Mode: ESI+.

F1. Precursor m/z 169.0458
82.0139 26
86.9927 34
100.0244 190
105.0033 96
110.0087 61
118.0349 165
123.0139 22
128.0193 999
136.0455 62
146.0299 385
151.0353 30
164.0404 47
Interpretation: Reads as magnesium adduct ion (MgC5H9N2O3+). Retention 0.5 min.

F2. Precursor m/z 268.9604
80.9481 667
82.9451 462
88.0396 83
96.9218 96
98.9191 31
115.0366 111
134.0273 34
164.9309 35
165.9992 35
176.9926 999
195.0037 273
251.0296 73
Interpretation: Reads as inorganic or metal-containing ion. Retention 0.6 min.

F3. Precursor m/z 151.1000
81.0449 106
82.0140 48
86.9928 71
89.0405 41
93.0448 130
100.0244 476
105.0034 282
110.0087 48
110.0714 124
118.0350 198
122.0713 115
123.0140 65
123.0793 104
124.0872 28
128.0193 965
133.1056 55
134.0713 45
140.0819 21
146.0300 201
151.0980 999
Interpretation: Low-mass fragments fit 81.0449 C4H5N2+. Retention 0.6 min.

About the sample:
Sample origin: Pseudo-nitzschia delicatissima
Instrument: Q-Exactive
Material: culture dissolved organic matter
Extract: unfiltered
Data set: Pseudonitzschia Metabolomes
Repository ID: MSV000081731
